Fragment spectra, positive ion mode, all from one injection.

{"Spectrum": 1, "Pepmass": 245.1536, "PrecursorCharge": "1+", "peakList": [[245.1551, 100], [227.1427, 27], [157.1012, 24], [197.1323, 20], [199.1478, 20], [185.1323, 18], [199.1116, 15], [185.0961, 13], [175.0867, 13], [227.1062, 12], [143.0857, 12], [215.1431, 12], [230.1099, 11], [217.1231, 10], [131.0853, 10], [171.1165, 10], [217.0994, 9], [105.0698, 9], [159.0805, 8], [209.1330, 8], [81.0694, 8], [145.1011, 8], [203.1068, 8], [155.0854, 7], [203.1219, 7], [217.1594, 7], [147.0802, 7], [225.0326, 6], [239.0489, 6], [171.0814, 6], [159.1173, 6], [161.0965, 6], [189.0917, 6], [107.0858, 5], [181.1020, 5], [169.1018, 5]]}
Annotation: Neutral losses: H2O to 227.1427, CH2O2 to 199.1478, C2H6O to 199.1116, C2H4O2 to 185.1323. Candidate ion formulas, none certain: C16H21O2+ (score 0.95, explains 77%). Under C16H21O2+: fragment formulas: 227.1427 C16H19O+, 217.1594 C15H21O+, 217.1231 C14H17O2+, 215.1431 C15H19O+, 209.1330 C16H17+, 203.1068 C13H15O2+, 199.1478 C15H19+, 199.1116 C14H15O+, 197.1323 C15H17+, 189.0917 C12H13O2+, 185.1323 C14H17+, 185.0961 C13H13O+, 181.1020 C14H13+, 171.1165 C13H15+, 169.1018 C13H13+, 161.0965 C11H13O+, 159.1173 C12H15+, 159.0805 C11H11O+, 157.1012 C12H13+, 155.0854 C12H11+, 147.0802 C10H11O+, 145.1011 C11H13+, 143.0857 C11H11+, 131.0853 C10H11+, 107.0858 C8H11+, 105.0698 C8H9+, 81.0694 C6H9+. It comes off at 11.4 min.

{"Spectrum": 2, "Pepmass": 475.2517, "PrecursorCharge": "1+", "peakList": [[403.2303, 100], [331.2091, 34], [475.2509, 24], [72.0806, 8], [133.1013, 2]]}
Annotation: Ion C21H40NaO10+, likely [M+Na]+ of C21H40O10; structure open. Likely class: Carboxylic acids and derivatives. It comes off at 11.6 min.
Fragment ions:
475.2509 C21H40NaO10+ precursor
403.2303 C18H36NaO8+
331.2091 C15H32NaO6+

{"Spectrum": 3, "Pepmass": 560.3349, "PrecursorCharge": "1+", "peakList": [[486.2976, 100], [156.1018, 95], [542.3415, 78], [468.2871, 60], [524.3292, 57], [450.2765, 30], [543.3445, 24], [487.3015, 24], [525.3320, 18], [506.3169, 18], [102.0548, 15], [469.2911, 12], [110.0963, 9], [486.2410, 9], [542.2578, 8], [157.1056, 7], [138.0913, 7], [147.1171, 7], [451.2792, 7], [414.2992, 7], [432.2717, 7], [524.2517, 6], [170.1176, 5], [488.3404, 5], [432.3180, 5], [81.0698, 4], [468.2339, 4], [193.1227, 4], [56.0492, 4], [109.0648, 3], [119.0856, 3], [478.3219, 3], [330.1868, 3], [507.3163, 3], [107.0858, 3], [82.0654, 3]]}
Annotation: By mass alone: 170.1176 C9H16NO2+, 156.1018 C8H14NO2+, 147.1171 C11H15+, 138.0913 C8H12NO+, 110.0963 C7H12N+, 102.0548 C4H8NO2+. It comes off at 11.6 min.

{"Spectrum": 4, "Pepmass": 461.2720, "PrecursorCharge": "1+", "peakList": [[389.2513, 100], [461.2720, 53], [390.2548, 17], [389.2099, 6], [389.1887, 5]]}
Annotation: Ion C21H42NaO9+, likely [M+Na]+ of C21H42O9; structure open. It comes off at 11.7 min.
Fragment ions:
461.2720 C21H42NaO9+ precursor
389.2513 C18H38NaO7+
Possible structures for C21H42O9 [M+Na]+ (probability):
CC(O)COC(C)COC(C)COC(C)COC(C)COC(C)COCCC(=O)O: 0.24
CC(O)COC(C)COC(C)COC(C)COC(C)COC(C)COC(C)C(=O)O (in silico): 0.11
something else: 0.65

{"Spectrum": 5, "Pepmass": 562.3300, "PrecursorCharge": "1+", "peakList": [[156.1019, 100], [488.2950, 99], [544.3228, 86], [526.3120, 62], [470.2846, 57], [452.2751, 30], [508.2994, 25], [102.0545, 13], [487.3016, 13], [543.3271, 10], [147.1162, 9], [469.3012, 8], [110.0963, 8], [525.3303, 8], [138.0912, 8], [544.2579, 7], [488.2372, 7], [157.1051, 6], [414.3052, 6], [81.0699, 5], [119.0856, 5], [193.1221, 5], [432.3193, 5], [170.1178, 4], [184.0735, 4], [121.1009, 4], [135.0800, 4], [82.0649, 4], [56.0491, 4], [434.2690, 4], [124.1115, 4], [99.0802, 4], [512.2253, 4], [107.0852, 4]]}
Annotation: Neutral losses: 3 H2O to 508.2994. By mass alone: 156.1019 C8H14NO2+, 147.1162 C11H15+, 138.0912 C8H12NO+, 119.0856 C9H11+, 110.0963 C7H12N+, 102.0545 C4H8NO2+, 81.0699 C6H9+. It comes off at 11.7 min.

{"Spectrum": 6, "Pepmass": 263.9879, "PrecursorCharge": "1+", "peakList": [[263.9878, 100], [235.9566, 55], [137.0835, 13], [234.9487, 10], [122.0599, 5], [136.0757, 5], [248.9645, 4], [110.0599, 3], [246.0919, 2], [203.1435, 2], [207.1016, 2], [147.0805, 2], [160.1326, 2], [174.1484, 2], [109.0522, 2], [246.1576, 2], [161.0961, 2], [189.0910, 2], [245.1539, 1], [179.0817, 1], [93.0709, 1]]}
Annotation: Neutral losses: C2H4 to 235.9566. It comes off at 11.8 min.

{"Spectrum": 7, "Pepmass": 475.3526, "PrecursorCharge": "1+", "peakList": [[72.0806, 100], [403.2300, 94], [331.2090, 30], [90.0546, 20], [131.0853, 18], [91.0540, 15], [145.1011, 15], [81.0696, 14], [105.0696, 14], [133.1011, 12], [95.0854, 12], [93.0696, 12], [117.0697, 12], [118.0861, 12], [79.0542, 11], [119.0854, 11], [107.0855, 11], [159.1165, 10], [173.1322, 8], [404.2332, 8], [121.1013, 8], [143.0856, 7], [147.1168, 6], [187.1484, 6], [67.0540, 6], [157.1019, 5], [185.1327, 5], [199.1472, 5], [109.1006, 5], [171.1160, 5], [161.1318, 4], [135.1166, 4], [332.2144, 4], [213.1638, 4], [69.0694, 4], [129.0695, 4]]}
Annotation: Tentative composition C28H47N2O4+. It comes off at 11.8 min.
Fragment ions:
199.1472 C15H19+
187.1484 C14H19+
185.1327 C14H17+
173.1322 C13H17+
171.1160 C13H15+
161.1318 C12H17+
159.1165 C12H15+
157.1019 C12H13+
147.1168 C11H15+
145.1011 C11H13+
143.0856 C11H11+
135.1166 C10H15+
133.1011 C10H13+
131.0853 C10H11+
121.1013 C9H13+
119.0854 C9H11+
118.0861 C5H12NO2+
117.0697 C9H9+
109.1006 C8H13+
107.0855 C8H11+
105.0696 C8H9+
95.0854 C7H11+
93.0696 C7H9+
91.0540 C7H7+
90.0546 C3H8NO2+
81.0696 C6H9+
79.0542 C6H7+
72.0806 C4H10N+
67.0540 C5H7+

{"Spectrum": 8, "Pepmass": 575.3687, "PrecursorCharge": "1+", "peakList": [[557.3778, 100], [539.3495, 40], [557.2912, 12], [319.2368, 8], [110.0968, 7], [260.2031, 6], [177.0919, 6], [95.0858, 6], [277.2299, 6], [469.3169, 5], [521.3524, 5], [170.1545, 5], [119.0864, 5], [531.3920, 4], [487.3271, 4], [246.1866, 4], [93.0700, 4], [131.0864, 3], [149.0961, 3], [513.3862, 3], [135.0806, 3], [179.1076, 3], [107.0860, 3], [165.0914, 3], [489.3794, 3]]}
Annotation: Tentative composition C32H51N2O7+. This scan alone may not settle the call. It comes off at 11.9 min.

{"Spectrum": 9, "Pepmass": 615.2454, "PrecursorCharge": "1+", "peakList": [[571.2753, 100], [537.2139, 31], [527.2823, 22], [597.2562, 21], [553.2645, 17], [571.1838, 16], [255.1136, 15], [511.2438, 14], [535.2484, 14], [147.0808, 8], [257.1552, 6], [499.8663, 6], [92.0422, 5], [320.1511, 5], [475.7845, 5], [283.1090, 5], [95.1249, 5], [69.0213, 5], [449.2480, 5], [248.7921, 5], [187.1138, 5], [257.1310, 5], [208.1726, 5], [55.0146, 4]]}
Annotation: Composition C33H35N4O8+; not identified further. This scan alone may not settle the call. Much of the strong signal is not assigned to this ion. It comes off at 12.0 min.

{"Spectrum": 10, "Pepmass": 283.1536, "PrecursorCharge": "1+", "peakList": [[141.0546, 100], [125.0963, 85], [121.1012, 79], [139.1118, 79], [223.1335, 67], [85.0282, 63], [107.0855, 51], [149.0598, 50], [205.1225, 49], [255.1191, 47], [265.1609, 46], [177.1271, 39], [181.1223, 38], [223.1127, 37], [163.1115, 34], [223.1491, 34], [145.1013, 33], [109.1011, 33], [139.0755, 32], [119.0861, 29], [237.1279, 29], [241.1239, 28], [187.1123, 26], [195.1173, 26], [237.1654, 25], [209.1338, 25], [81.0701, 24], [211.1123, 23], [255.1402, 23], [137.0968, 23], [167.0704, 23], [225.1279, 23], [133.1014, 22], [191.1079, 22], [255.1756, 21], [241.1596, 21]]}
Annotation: Ion C15H23O5+, likely [M+H]+ of C15H22O5; structure open. It comes off at 12.0 min.
Fragment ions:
223.1335 C13H19O3+
211.1123 C15H15O+
205.1225 C13H17O2+
187.1123 C13H15O+
181.1223 C11H17O2+
177.1271 C12H17O+
167.0704 C9H11O3+
163.1115 C11H15O+
149.0598 C9H9O2+
145.1013 C11H13+
141.0546 C7H9O3+
139.1118 C9H15O+
139.0755 C8H11O2+
137.0968 C9H13O+
133.1014 C10H13+
125.0963 C8H13O+
121.1012 C9H13+
119.0861 C9H11+
109.1011 C8H13+
107.0855 C8H11+
85.0282 C4H5O2+
81.0701 C6H9+
Possible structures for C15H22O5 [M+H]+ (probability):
CC(=O)OC1CC(C)(C)C2(OC(C)=CC2=O)C(C)(O)C1 (in silico): 0.08
CC(=O)OC1CC(=O)C(=O)C(C)=CC(C)(C)C(C)(O)C1: 0.04
something else: 0.88

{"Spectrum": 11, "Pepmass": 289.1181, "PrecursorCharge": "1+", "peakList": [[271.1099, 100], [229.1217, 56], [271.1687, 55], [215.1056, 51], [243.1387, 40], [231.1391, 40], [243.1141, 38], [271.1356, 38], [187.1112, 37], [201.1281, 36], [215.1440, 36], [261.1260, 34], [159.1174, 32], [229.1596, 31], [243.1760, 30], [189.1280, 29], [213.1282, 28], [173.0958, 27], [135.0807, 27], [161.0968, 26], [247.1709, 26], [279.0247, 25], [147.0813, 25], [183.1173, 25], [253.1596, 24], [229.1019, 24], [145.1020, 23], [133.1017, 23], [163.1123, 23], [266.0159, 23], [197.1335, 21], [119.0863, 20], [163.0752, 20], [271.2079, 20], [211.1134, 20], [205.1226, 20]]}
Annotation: Tentative composition C15H17N2O4+. This scan alone may not settle the call. It comes off at 12.1 min.

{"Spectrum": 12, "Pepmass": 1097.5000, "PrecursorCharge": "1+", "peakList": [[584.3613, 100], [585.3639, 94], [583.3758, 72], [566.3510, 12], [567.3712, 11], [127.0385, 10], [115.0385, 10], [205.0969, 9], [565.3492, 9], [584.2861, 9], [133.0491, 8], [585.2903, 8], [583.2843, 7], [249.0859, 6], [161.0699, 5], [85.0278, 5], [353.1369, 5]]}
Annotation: By mass alone: 127.0385 C6H7O3+, 115.0385 C5H7O3+. It comes off at 12.1 min.

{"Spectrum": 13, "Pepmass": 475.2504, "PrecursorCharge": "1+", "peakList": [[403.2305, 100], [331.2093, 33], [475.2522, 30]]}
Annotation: Tentative composition C21H40NaO10+. It comes off at 12.4 min.
Fragment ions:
475.2522 C21H40NaO10+ precursor
403.2305 C18H36NaO8+
331.2093 C15H32NaO6+
Possible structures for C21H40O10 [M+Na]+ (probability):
CCCCCC(=O)OCCOCCOCCOCCOCCOCCOCCC(=O)O: 0.10
C=CC(=O)OCCOCCOCCOCCOCCOCCOCCOCCOCC: 0.04
something else: 0.86

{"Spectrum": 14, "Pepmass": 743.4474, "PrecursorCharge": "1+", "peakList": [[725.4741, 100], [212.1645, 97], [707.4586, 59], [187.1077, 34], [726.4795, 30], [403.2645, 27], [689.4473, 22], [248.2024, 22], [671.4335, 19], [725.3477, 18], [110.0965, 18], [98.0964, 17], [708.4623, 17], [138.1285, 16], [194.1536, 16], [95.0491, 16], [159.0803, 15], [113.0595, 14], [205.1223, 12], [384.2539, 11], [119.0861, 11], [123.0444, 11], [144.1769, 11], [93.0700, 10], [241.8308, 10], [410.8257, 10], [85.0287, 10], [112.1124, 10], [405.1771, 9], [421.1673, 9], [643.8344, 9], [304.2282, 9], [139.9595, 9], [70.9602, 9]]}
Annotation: By mass alone: 123.0444 C7H7O2+, 113.0595 C6H9O2+, 112.1124 C7H14N+, 110.0965 C7H12N+, 98.0964 C6H12N+, 95.0491 C6H7O+, 93.0700 C7H9+, 85.0287 C4H5O2+. It comes off at 12.5 min.

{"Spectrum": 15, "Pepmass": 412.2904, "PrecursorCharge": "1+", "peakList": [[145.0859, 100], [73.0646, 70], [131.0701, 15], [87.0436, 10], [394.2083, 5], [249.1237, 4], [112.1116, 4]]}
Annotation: Tentative composition C19H42NO8+. It comes off at 12.5 min.
Fragment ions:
145.0859 C7H13O3+
131.0701 C6H11O3+
87.0436 C4H7O2+
73.0646 C4H9O+

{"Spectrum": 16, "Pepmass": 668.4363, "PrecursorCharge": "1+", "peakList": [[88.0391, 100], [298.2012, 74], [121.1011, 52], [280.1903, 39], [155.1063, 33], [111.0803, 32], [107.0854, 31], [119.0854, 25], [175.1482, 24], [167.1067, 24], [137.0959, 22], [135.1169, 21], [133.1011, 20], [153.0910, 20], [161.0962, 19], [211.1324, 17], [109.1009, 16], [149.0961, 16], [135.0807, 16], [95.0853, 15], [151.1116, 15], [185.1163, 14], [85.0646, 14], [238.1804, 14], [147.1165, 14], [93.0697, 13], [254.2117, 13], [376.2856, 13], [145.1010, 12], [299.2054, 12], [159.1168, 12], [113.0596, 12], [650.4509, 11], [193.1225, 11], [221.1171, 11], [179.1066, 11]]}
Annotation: Tentative composition C36H62NO10+. It comes off at 12.6 min.
Fragment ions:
376.2856 C23H38NO3+
298.2012 C16H28NO4+
280.1903 C16H26NO3+
254.2117 C15H28NO2+
238.1804 C14H24NO2+
221.1171 C13H17O3+
211.1324 C12H19O3+
193.1225 C12H17O2+
185.1163 C10H17O3+
179.1066 C11H15O2+
175.1482 C13H19+
167.1067 C10H15O2+
161.0962 C11H13O+
159.1168 C12H15+
155.1063 C9H15O2+
153.0910 C9H13O2+
151.1116 C10H15O+
149.0961 C10H13O+
147.1165 C11H15+
145.1010 C11H13+
137.0959 C9H13O+
135.1169 C10H15+
135.0807 C9H11O+
133.1011 C10H13+
121.1011 C9H13+
119.0854 C9H11+
113.0596 C6H9O2+
111.0803 C7H11O+
109.1009 C8H13+
107.0854 C8H11+
95.0853 C7H11+
93.0697 C7H9+
88.0391 C3H6NO2+
85.0646 C5H9O+

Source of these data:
Source given for the study: environmental samples
MS platform: Q Exactive
Preparation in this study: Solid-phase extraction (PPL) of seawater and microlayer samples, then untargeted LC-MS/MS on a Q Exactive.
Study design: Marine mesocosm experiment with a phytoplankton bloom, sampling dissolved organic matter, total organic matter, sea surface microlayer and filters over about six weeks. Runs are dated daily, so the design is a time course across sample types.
Extract: solid-phase extraction (PPL)
Setting: seaspray mesocosm
Material: total organic matter
Dataset: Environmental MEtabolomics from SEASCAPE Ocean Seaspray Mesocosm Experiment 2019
